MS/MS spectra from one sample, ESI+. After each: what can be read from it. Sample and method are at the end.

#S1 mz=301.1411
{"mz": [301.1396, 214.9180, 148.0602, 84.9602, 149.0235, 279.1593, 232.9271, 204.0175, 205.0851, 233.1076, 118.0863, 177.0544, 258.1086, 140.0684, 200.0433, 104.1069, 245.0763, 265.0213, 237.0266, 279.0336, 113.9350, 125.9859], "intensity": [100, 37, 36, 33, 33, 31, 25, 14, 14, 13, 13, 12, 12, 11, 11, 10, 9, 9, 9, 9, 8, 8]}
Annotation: Ion formula probably C16H22NaO4+. This scan alone may not settle the call. Some main peaks are unassigned, so the spectrum may be mixed. Observed at 1.4 min.

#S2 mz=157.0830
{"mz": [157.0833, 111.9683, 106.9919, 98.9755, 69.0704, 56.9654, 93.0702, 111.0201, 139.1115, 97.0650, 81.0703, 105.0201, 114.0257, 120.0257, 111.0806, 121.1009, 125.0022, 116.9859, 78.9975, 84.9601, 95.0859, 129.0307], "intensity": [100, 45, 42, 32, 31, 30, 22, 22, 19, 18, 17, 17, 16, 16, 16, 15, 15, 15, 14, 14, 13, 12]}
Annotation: Ion formula probably C6H14NaO3+. Some main peaks are unassigned, so the spectrum may be mixed. Observed at 1.5 min.

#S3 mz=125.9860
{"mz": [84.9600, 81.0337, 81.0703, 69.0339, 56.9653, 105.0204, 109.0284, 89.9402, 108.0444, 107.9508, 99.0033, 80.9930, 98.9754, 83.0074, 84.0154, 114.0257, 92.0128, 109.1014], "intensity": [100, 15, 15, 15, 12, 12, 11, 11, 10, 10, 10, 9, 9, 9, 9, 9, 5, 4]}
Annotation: Probably not a sample metabolite as such: calcium adduct ion, CaC3H4NO2+. This scan alone may not settle the call. Observed at 1.5 min.

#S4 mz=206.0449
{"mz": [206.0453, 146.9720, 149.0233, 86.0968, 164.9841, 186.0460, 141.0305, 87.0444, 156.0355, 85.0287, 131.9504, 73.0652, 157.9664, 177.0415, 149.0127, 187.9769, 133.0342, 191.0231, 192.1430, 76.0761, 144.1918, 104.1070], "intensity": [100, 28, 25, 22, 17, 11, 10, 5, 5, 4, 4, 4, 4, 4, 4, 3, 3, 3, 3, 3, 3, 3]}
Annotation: Ion formula probably C5H13NNaO4S+. This scan alone may not settle the call. Observed at 1.5 min.

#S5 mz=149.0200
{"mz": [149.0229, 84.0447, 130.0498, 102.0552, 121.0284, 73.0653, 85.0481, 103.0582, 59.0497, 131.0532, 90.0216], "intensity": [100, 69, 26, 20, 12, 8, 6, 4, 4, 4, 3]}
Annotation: No confident formula. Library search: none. Observed at 1.6 min.

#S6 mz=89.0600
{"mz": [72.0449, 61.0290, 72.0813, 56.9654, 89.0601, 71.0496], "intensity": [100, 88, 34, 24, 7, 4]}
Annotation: Composition C4H9O2+; not identified further. This scan alone may not settle the call. Some main peaks are unassigned, so the spectrum may be mixed. Observed at 1.6 min.

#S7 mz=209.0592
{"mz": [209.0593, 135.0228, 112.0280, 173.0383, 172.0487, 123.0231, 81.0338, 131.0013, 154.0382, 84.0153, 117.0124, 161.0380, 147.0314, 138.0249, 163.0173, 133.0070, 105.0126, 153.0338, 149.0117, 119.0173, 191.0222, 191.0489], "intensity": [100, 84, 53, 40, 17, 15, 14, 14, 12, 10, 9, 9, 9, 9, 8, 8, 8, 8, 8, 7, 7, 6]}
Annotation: Mass differences fit 2 H2O to 173.0383. Low-mass fragments fit 81.0338 C5H5O+. No confident formula. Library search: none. Observed at 1.6 min.

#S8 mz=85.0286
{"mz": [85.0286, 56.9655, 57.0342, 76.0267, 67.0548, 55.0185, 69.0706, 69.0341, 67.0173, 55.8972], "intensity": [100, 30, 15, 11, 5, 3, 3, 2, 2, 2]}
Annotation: Composition C4H5O2+; not identified further. This scan alone may not settle the call. Observed at 1.6 min.

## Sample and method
Listed for the study as a whole: Bacteria, Fungi
MS platform: Q Exactive Plus
Preparation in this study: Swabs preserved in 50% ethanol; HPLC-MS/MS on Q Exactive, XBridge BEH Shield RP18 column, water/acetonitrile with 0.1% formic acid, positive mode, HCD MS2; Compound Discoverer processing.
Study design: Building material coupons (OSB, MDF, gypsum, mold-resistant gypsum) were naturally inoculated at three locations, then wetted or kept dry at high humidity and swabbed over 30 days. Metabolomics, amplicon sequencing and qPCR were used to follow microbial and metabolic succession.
Material: building material coupon swab
Setting: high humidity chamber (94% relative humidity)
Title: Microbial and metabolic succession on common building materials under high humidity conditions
Tags: metabolomics, built environment
